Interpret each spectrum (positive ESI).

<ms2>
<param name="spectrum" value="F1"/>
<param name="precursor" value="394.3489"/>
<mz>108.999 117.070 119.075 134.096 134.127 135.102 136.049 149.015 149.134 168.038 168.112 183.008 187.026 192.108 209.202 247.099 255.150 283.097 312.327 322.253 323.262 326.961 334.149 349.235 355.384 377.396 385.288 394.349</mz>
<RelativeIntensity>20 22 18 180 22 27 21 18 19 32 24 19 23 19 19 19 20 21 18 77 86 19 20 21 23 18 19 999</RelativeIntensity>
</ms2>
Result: Tentative composition C28H44N+. The call may need more than this one scan. Retention 835 s.

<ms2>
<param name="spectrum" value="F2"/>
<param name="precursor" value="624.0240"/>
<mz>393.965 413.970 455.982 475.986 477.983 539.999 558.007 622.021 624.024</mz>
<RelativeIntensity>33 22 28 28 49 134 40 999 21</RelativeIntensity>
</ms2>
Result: Reads as inorganic or metal-containing ion. This scan alone may not settle the call. (p = 0.76). Retention 806 s.

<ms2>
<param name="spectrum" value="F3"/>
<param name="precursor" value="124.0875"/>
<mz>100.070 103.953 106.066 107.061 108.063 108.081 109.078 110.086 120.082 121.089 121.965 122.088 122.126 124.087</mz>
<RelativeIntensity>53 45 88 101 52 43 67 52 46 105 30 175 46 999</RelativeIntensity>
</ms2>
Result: Tentative composition C6H10N3+. This scan alone may not settle the call. Retention 973 s.

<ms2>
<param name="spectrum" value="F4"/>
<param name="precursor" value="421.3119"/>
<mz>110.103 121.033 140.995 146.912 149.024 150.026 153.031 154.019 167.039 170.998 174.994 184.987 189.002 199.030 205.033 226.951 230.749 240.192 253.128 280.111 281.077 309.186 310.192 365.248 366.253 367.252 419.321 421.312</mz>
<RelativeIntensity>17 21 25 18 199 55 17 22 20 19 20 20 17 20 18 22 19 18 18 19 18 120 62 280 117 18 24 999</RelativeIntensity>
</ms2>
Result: Losses from the precursor: C4H8 to 365.248. No confident formula. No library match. Retention 800 s.

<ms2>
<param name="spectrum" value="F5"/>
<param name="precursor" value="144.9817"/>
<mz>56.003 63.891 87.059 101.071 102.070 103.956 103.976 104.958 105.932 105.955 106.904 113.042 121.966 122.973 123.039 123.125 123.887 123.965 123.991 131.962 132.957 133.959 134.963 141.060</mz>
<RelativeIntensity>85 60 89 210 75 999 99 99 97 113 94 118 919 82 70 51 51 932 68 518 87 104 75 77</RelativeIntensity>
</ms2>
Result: Reads as inorganic or metal-containing ion. (p = 0.80). Retention 971 s.

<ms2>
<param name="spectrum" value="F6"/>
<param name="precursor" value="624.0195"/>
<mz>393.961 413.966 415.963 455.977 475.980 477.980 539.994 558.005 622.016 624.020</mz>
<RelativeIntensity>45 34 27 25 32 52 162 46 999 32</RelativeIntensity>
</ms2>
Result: Reads as inorganic or metal-containing ion. (p = 0.80). Retention 871 s.

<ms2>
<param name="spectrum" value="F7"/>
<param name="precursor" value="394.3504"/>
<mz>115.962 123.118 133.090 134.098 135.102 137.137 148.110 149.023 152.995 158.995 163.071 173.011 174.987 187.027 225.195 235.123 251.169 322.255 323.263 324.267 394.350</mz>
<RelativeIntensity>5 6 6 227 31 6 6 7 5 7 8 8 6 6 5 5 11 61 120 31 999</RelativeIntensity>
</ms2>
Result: Tentative composition C21H48NO5+. The call may need more than this one scan. Retention 802 s.

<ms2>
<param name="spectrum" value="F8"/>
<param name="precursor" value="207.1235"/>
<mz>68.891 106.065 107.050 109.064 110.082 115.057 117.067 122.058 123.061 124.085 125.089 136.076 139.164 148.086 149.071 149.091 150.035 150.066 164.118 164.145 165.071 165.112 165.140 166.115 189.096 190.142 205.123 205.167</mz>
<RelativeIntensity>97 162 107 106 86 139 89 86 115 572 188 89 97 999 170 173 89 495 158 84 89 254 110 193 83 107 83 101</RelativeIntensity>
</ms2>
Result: Ion C10H15N4O+, likely [M+H]+ of C10H14N4O; structure open. This scan alone may not settle the call. (p = 0.74). Retention 972 s.
Peak assignments: 106.065 C7H8N+; 107.050 C7H7O+; 109.064 C7H9O+; 124.085 C6H10N3+; 136.076 C8H10NO+; 148.086 C8H10N3+; 149.071 C8H9N2O+; 150.066 C7H8N3O+; 164.118 C9H14N3+; 165.112 C8H13N4+

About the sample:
Instrument: maXis
Method: aqueous extract, maXis
Run type: blank
Title: Human dataset
Keywords: Human, Gastrointestinal tract
Repository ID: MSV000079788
